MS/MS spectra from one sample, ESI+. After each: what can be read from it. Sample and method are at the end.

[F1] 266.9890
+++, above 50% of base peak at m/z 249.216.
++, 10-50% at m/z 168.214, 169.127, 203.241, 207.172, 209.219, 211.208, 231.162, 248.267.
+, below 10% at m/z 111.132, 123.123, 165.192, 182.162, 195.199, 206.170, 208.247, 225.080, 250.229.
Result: Likely inorganic or metal-containing ion. A better scan would help confirm this. Confidence 0.78. Retention time: 4084 s.

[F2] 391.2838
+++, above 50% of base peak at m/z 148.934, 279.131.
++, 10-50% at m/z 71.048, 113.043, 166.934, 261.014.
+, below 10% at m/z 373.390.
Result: Best ion formula, uncertain: C24H39O4+. A better scan would help confirm this. Some main peaks are unassigned, so the spectrum may be mixed. Retention time: 4098 s.

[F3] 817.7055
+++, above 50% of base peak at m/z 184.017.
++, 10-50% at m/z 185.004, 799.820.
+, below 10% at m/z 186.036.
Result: Best ion formula, uncertain: C47H96N2O6P+. What was isolated is the M+2 isotope of that ion. Retention time: 4110 s.

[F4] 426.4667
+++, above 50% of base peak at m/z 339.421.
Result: Best ion formula, uncertain: C28H60NO+. Some main peaks are unassigned, so the spectrum may be mixed. Retention time: 4114 s.

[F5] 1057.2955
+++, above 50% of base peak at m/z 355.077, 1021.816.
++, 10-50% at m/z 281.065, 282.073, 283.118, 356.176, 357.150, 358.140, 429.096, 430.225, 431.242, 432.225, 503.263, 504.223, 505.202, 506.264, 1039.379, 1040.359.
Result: Likely siloxane background ion. A better scan would help confirm this. Confidence 0.93. Retention time: 4118 s.

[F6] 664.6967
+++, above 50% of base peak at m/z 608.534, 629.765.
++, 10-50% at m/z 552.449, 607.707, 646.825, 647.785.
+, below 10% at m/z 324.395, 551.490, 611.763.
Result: Best ion formula, uncertain: C44H90NO2+. A better scan would help confirm this. Some main peaks are unassigned, so the spectrum may be mixed. Retention time: 4119 s.

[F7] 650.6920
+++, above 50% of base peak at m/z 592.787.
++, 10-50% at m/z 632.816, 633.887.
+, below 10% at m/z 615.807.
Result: Likely inorganic or metal-containing ion. Confidence 0.80. Retention time: 4126 s.

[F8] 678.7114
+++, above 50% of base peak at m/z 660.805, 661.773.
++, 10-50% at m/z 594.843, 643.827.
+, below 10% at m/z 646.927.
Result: Best ion formula, uncertain: C45H92NO2+. A better scan would help confirm this. Retention time: 4133 s.

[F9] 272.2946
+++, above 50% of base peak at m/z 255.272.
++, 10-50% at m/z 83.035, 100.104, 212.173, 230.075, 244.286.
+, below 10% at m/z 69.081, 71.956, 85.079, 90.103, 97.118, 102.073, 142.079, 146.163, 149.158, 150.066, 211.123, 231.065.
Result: Best ion formula, uncertain: C17H38NO+. A better scan would help confirm this. Retention time: 4143 s.

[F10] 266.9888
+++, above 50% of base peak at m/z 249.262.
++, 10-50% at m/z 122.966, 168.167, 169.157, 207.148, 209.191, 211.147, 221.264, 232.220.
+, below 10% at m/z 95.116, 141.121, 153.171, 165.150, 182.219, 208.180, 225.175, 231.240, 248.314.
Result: Likely inorganic or metal-containing ion. A better scan would help confirm this. Confidence 0.78. Retention time: 4146 s.

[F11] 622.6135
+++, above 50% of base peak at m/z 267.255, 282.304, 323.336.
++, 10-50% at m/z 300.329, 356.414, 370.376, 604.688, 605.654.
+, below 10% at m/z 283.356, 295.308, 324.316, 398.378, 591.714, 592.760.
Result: Best ion formula, uncertain: C40H80NO3+. A better scan would help confirm this. Retention time: 4158 s.

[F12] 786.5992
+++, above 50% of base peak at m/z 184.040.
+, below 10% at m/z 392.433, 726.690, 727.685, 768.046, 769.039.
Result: Best ion formula, uncertain: C44H85NO8P+. Confidence 0.81. Retention time: 4160 s.
Peak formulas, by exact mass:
  m/z 184.040 C11H6NO2+

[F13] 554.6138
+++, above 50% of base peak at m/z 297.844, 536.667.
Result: Likely inorganic or metal-containing ion. Confidence 0.65. Retention time: 4179 s.

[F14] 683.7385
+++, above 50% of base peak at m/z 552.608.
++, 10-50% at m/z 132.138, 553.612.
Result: Likely inorganic or metal-containing ion. Confidence 0.80. Retention time: 4188 s.

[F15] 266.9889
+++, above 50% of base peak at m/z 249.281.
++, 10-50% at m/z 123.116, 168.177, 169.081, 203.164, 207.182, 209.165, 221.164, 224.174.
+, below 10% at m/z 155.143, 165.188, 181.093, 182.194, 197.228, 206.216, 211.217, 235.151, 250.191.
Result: Likely inorganic or metal-containing ion. A better scan would help confirm this. Confidence 0.78. Retention time: 4208 s.

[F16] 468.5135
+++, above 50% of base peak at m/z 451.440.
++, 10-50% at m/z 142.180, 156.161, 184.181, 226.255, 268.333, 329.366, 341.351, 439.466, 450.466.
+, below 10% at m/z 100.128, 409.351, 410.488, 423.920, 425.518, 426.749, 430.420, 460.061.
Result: Composition C31H66NO+; not identified further. A better scan would help confirm this. Some main peaks are unassigned, so the spectrum may be mixed. Retention time: 4220 s.

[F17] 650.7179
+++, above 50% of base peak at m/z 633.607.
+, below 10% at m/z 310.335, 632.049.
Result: Likely inorganic or metal-containing ion. A better scan would help confirm this. Confidence 0.78. Retention time: 4223 s.

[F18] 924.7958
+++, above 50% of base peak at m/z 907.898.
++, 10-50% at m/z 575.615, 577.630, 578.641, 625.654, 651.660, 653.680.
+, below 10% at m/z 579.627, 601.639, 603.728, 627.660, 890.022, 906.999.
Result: Best ion formula, uncertain: C59H106NO6+. A better scan would help confirm this. Retention time: 4235 s.

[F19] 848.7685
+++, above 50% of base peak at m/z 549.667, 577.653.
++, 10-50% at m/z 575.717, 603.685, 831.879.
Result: Best ion formula, uncertain: C53H102NO6+. Retention time: 4242 s.

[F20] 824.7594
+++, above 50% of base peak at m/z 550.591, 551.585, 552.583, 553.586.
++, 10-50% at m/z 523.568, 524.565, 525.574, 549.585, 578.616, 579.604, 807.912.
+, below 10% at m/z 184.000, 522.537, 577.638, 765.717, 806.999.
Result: Best ion formula, uncertain: C51H100NO6+. What was isolated is the M+2 isotope of that ion. Retention time: 4250 s.

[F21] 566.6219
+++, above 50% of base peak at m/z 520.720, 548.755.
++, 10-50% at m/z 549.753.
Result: Best ion formula, uncertain: C38H80NO+. A better scan would help confirm this. Retention time: 4256 s.

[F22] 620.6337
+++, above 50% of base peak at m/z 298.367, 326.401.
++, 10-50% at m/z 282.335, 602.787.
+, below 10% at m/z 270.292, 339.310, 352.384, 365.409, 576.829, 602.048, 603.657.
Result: Composition C41H82NO2+; not identified further. A better scan would help confirm this. Retention time: 4269 s.

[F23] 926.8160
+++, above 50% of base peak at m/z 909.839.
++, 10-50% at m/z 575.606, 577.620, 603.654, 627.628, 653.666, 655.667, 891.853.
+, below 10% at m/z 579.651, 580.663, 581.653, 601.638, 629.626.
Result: Best ion formula, uncertain: C59H108NO6+. Retention time: 4271 s.

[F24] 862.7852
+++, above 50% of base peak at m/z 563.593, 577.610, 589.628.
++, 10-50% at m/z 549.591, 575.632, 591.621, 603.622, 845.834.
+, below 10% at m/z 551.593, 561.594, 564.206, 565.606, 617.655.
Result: Best ion formula, uncertain: C54H104NO6+. A better scan would help confirm this. Retention time: 4272 s.

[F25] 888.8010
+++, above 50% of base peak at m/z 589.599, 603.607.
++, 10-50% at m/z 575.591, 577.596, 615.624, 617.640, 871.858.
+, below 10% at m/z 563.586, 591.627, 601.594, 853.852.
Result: Best ion formula, uncertain: C56H106NO6+. Retention time: 4275 s.

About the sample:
Source: Homo sapiens
Acquired on: LTQ Orbitrap Velos
Preparation in this study: MPLEx chloroform/methanol extraction of cells; lipid (organic) phase dried and analysed by LC-MS/MS on an LTQ Orbitrap Velos, HSS T3 column, positive mode.
Time: 48 h
Material: primary lung fibroblasts
Treatment: mock infection (no virus)
Method: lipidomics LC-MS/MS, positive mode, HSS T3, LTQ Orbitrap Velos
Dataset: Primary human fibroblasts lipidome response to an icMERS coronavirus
